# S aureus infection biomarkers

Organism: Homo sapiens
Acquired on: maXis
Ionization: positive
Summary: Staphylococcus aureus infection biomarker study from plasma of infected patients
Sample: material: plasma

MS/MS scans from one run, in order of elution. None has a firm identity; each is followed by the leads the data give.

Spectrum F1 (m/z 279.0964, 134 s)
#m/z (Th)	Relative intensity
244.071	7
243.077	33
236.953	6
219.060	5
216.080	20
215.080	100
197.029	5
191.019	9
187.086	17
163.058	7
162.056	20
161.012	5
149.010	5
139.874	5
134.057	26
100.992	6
Likely formula C13H14N2O5 ([M+H]+, ion C13H15N2O5+). Estimated probability 0.83.
Peak formulas, by exact mass: 187.086 C11H11N2O+ loss of C2H4O4 | 215.080 C12H11N2O2+ loss of CH2O2 + H2O | 243.077 C13H11N2O3+ loss of 2 H2O

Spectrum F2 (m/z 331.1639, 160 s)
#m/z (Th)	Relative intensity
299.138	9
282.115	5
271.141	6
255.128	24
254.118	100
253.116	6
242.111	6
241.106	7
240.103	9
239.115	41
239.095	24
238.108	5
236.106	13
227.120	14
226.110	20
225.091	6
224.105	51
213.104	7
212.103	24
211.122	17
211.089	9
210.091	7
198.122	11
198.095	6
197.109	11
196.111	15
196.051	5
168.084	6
Best ion formula, uncertain: C18H23N2O4+. Estimated probability 0.69.
Peak formulas, by exact mass: 196.111 C14H14N+ | 210.091 C14H12NO+ | 211.122 C14H15N2+ | 224.105 C15H14NO+ | 225.091 C15H13O2+ | 227.120 C14H15N2O+ | 236.106 C16H14NO+ loss of C2H9NO3 | 238.108 C12H16NO4+ loss of C6H7N | 239.115 C15H15N2O+ loss of C3H8O3 | 240.103 C15H14NO2+ loss of C3H9NO2 | 253.116 C12H17N2O4+ loss of C6H6 | 254.118 C16H16NO2+ loss of C2H7NO2 | 271.141 C16H19N2O2+ loss of C2H4O2 | 299.138 C17H19N2O3+ loss of CH4O

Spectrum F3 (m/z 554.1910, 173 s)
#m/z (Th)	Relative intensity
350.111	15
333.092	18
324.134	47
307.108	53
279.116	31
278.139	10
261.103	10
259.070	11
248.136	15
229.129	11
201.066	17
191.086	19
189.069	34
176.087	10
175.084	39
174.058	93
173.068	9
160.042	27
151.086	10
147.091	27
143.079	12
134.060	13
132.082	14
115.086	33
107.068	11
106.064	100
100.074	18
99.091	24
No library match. No formula scored well. Low-mass fragments fit 115.086 C5H11N2O+, 99.091 C5H11N2+.

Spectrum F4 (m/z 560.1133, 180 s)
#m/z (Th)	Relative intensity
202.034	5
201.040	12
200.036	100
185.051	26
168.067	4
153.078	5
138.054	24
Best ion formula, uncertain: C22H24F2N3O10S+. Estimated probability 0.75.

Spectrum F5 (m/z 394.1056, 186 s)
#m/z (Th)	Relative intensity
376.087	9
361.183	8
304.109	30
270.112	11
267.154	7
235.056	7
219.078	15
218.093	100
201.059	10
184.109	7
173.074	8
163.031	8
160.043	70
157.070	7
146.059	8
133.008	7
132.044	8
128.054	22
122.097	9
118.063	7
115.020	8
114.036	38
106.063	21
Likely formula C17H19N3O6S ([M+H]+, ion C17H20N3O6S+). Class: Carboxylic acids and derivatives. Estimated probability 0.85.
Peak formulas, by exact mass: 106.063 C7H8N+ | 114.036 C5H8NS+ | 115.020 C5H7OS+ | 118.063 C8H8N+ | 122.097 C8H12N+ | 128.054 C6H10NS+ | 132.044 C8H6NO+ | 133.008 C3H5N2O2S+ | 146.059 C9H8NO+ | 157.070 C8H13OS+ | 160.043 C6H10NO2S+ | 163.031 C8H7N2S+ | 173.074 C7H13N2OS+ | 235.056 C16H11S+ | 304.109 C15H18N3O2S+ loss of C2H2O4

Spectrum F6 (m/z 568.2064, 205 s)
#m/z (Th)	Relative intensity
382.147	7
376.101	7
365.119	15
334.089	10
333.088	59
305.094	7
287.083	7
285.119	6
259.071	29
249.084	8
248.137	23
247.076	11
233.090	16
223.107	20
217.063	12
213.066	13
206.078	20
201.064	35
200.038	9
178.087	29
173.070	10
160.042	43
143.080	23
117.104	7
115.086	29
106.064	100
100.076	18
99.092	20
Best ion formula, uncertain: C24H34N5O9S+. Estimated probability 0.55.
Peak formulas, by exact mass: 99.092 C5H11N2+ | 100.076 C5H10NO+ | 106.064 C7H8N+ | 115.086 C5H11N2O+ | 143.080 C6H11N2O2+ | 160.042 C6H10NO2S+ | 173.070 C10H9N2O+ | 223.107 C11H15N2O3+ | 233.090 C12H13N2O3+

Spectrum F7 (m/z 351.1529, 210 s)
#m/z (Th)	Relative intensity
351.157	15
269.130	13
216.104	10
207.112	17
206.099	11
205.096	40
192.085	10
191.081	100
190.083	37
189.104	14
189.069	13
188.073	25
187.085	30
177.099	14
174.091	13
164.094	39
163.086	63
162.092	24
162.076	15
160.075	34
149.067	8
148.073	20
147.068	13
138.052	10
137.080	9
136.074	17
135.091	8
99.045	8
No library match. No formula scored well. Losses from the precursor: C6H10O4 to 205.096, C8H13NO5 to 148.073.

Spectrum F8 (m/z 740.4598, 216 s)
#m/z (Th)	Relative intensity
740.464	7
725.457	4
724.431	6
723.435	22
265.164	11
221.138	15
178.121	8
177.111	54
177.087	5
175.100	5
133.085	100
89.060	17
[M+NH4]+ of C32H66O17; best candidate, uncertain: HO-PEG16-OH, OCCOCCOCCOCCOCCOCCOCCOCCOCCOCCOCCOCCOCCOCCOCCOCCO. Class: Organooxygen compounds. Estimated probability 0.59.
Peak formulas, by exact mass: 89.060 C4H9O2+ | 133.085 C6H13O3+ | 177.111 C8H17O4+ | 178.121 C11H16NO+ | 221.138 C10H21O5+ | 265.164 C12H25O6+ | 723.435 C32H67O17+ loss of NH3 | 724.431 C31H66NO17+ loss of CH4 | 740.464 C32H70NO17+ (precursor)
Ranked candidates for C32H66O17 [M+NH4]+: HO-PEG16-OH, OCCOCCOCCOCCOCCOCCOCCOCCOCCOCCOCCOCCOCCOCCOCCOCCO, p=0.59 | none of these, p=0.41

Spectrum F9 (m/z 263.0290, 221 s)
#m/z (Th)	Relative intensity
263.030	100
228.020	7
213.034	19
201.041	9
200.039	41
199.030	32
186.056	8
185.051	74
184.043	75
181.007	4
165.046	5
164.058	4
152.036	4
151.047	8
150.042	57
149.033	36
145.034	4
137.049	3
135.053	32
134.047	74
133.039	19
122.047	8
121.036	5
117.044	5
Likely 6-(difluoromethoxy)-2-methylsulfonyl-1H-benzimidazole, CS(=O)(=O)c1nc2ccc(OC(F)F)cc2[nH]1 (C9H8F2N2O3S, [M+H]+). Estimated probability 0.76.
Peak formulas, by exact mass: 149.033 C7H5N2O2+ | 185.051 C8H7F2N2O+ (piece *c1nc2ccc(OC(F)F)cc2[nH]1) | 199.030 C8H5F2N2O2+ loss of CH4OS | 213.034 C8H9N2O3S+ loss of CF2 | 263.030 C9H9F2N2O3S+ (precursor)
Ranked candidates for C9H8F2N2O3S [M+H]+: 6-(difluoromethoxy)-2-methylsulfonyl-1H-benzimidazole, CS(=O)(=O)c1nc2ccc(OC(F)F)cc2[nH]1, p=0.76 | none of these, p=0.24

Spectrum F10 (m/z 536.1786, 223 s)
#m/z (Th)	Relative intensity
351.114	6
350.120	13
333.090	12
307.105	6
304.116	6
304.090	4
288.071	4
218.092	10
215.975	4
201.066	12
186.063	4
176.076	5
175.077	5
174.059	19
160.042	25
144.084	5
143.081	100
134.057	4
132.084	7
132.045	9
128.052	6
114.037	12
Tentatively CCN1CCN(C(=O)NC(C(=O)NC(C(=O)O)C2NC(C(=O)O)C(C)(C)S2)c2ccccc2)C(=O)C1=O or a related isomer (C23H29N5O8S, [M+H]+). Class: Carboxylic acids and derivatives. Estimated probability 0.67.
Peak formulas, by exact mass: 114.037 C5H8NS+ | 128.052 C6H10NS+ | 132.045 C8H6NO+ | 132.084 C6H14NS+ | 143.081 C6H11N2O2+ | 160.042 C6H10NO2S+ | 174.059 C7H12NO2S+ | 175.077 C8H15O2S+ | 218.092 C11H12N3O2+
Ranked candidates for C23H29N5O8S [M+H]+: CCN1CCN(C(=O)NC(C(=O)NC(C(=O)O)C2NC(C(=O)O)C(C)(C)S2)c2ccccc2)C(=O)C1=O, p=0.67 | none of these, p=0.33

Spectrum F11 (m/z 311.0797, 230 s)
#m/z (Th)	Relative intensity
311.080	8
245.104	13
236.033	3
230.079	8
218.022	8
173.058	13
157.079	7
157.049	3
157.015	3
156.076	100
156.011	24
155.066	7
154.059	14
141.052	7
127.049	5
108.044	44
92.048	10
Likely Sulfadimethoxine, COc1cc(NS(=O)(=O)c2ccc(N)cc2)nc(OC)n1 (C12H14N4O4S, [M+H]+). Class: Benzene and substituted derivatives. Estimated probability 0.79.
Peak formulas, by exact mass: 92.048 C6H6N+ (piece *c1ccc(N)cc1) | 108.044 C6H6NO+ | 127.049 C5H7N2O2+ | 154.059 C6H8N3O2+ (piece *Nc1cc(OC)nc(OC)n1) | 156.011 C6H6NO2S+ (piece *S(=O)(=O)c1ccc(N)cc1) | 156.076 C6H10N3O2+ (piece *Nc1cc(OC)nc(OC)n1) | 218.022 C6H8N3O4S+ (piece *S(=O)(=O)Nc1cc(OC)nc(OC)n1) | 245.104 C12H13N4O2+ loss of H2O2S | 311.080 C12H15N4O4S+ (precursor)
Ranked candidates for C12H14N4O4S [M+H]+: Sulfadimethoxine, COc1cc(NS(=O)(=O)c2ccc(N)cc2)nc(OC)n1, p=0.79 | sulphamoprine, COc1cc(OC)nc(NS(=O)(=O)c2ccc(N)cc2)n1, p=0.09 | Sulfadoxine, COc1ncnc(NS(=O)(=O)c2ccc(N)cc2)c1OC, p=0.05 | none of these, p=0.07

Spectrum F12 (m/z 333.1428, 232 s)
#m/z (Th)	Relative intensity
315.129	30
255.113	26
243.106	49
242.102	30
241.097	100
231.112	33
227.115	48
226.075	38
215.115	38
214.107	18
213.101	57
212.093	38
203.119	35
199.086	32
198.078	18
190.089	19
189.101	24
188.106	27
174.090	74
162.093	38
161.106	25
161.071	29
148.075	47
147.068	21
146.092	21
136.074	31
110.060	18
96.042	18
Likely formula C17H20N2O5 ([M+H]+, ion C17H21N2O5+). A better scan would help confirm this. Estimated probability 0.87.
Peak formulas, by exact mass: 96.042 C5H6NO+ | 110.060 C6H8NO+ | 136.074 C8H10NO+ | 148.075 C9H10NO+ | 161.071 C9H9N2O+ | 161.106 C10H13N2+ | 174.090 C11H12NO+ | 188.106 C12H14NO+ | 189.101 C11H13N2O+ | 199.086 C12H11N2O+ | 203.119 C12H15N2O+ | 213.101 C13H13N2O+ | 231.112 C13H15N2O2+ | 241.097 C14H13N2O2+ loss of C3H8O3 | 255.113 C15H15N2O2+ loss of C2H6O3 | 315.129 C17H19N2O4+ loss of H2O

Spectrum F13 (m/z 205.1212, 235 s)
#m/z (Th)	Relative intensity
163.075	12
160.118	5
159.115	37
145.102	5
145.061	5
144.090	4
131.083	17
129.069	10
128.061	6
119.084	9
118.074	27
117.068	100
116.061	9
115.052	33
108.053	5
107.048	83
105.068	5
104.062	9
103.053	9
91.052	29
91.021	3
Likely 2-Hydroxyibuprofen, CC(C(=O)O)c1ccc(CC(C)(C)O)cc1 (C13H18O3, [M+H-H2O]+). Class: Phenylpropanoic acids. Estimated probability 0.90.
Peak formulas, by exact mass: 91.052 C7H7+ benzyl/tropylium | 103.053 C8H7+ | 105.068 C8H9+ | 107.048 C7H7O+ loss of C6H10O | 115.052 C9H7+ loss of C4H10O2 | 117.068 C9H9+ loss of C4H8O2 | 119.084 C9H11+ loss of C4H6O2 | 129.069 C10H9+ loss of C3H8O2 | 131.083 C10H11+ loss of C3H6O2 | 145.102 C11H13+ loss of C2H4O2 | 159.115 C12H15+ loss of CH2O2 | 163.075 C10H11O2+ loss of C3H6
Ranked candidates for C13H18O3 [M+H-H2O]+: 2-Hydroxyibuprofen, CC(C(=O)O)c1ccc(CC(C)(C)O)cc1, p=0.90 | none of these, p=0.10

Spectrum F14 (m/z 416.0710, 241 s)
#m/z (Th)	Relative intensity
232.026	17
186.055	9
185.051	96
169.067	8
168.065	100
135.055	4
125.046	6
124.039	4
Likely COc1cc[n+]([O-])c(CS(=O)(=O)c2nc3ccc(OC(F)F)cc3[nH]2)c1OC (C16H15F2N3O6S, [M+H]+). Class: Benzimidazoles. Estimated probability 0.73.
Ranked candidates for C16H15F2N3O6S [M+H]+: COc1cc[n+]([O-])c(CS(=O)(=O)c2nc3ccc(OC(F)F)cc3[nH]2)c1OC, p=0.73 | none of these, p=0.27

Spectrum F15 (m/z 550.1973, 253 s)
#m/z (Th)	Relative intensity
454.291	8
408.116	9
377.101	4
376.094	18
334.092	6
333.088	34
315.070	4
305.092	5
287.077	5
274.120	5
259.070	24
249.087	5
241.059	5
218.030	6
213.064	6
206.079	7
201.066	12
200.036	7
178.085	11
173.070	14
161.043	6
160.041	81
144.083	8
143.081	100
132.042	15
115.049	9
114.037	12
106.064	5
Tentatively CCN1CCN(C(=O)NC(C(=O)NC(C(=O)OC)C2NC(C(=O)O)C(C)(C)S2)c2ccccc2)C(=O)C1=O or a related isomer (C24H31N5O8S, [M+H]+). Class: Carboxylic acids and derivatives. Estimated probability 0.63.
Peak formulas, by exact mass: 106.064 C7H8N+ | 114.037 C5H8NS+ | 115.049 C4H7N2O2+ | 143.081 C6H11N2O2+ | 160.041 C6H10NO2S+ | 173.070 C10H9N2O+ | 178.085 C10H12NO2+ | 206.079 C11H12NO3+
Ranked candidates for C24H31N5O8S [M+H]+: CCN1CCN(C(=O)NC(C(=O)NC(C(=O)OC)C2NC(C(=O)O)C(C)(C)S2)c2ccccc2)C(=O)C1=O, p=0.63 | none of these, p=0.37

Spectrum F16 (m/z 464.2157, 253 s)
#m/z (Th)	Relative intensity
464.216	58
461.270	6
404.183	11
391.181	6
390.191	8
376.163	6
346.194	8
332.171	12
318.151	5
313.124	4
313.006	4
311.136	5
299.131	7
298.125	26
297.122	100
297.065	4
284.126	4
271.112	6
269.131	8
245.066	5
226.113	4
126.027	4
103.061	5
Likely formula C26H29N3O5 ([M+H]+, ion C26H30N3O5+). Class: Tetrapyrroles and derivatives. Estimated probability 0.80.
Peak formulas, by exact mass: 269.131 C21H17+ | 271.112 C20H15O+ | 297.122 C17H17N2O3+ | 311.136 C18H19N2O3+ | 313.124 C22H17O2+ | 318.151 C21H20NO2+ | 346.194 C22H24N3O+ | 376.163 C22H22N3O3+ loss of C4H8O2 | 404.183 C25H26NO4+ loss of CH4N2O | 464.216 C26H30N3O5+ (precursor)

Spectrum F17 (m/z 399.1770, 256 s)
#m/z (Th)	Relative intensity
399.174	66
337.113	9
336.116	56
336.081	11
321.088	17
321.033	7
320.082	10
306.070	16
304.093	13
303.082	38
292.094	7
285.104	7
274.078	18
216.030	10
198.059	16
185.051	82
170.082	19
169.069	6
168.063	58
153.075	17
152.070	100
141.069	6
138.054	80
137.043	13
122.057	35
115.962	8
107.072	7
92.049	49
Ion formula C21H28NaO6+; adduct and structure open. Another ion of the same compound would help confirm this. Some main peaks are unassigned, so the spectrum may be mixed.

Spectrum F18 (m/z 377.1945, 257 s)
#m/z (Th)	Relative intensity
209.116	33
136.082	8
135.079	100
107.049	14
Likely Bisphenol A bis(2,3-dihydroxypropyl) ether, CC(C)(c1ccc(OCC(O)CO)cc1)c1ccc(OCC(O)CO)cc1 (C21H28O6, [M+H]+). Estimated probability 0.85.
Peak formulas, by exact mass: 107.049 C7H7O+ | 135.079 C9H11O+ | 209.116 C12H17O3+ (piece *C(C)(C)c1ccc(OCC(O)CO)cc1)
Ranked candidates for C21H28O6 [M+H]+: Bisphenol A bis(2,3-dihydroxypropyl) ether, CC(C)(c1ccc(OCC(O)CO)cc1)c1ccc(OCC(O)CO)cc1, p=0.85 | none of these, p=0.15

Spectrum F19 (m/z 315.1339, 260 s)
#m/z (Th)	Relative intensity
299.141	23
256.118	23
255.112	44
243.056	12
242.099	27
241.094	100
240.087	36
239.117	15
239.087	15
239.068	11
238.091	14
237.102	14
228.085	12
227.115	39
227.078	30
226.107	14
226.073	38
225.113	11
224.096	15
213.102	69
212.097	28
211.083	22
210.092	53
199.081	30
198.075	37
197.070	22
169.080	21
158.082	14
Likely formula C17H18N2O4 ([M+H]+, ion C17H19N2O4+). Estimated probability 0.89.
Peak formulas, by exact mass: 158.082 C7H12NO3+ | 197.070 C12H9N2O+ | 198.075 C9H12NO4+ | 210.092 C14H12NO+ | 213.102 C13H13N2O+ | 226.107 C11H16NO4+ loss of C6H3N | 227.078 C13H11N2O2+ loss of C4H8O2 | 237.102 C15H13N2O+ loss of C2H6O3 | 239.068 C15H11O3+ loss of C2H8N2O | 239.117 C15H15N2O+ loss of C2H4O3 | 241.094 C14H13N2O2+ loss of C3H6O2 | 255.112 C15H15N2O2+ loss of C2H4O2
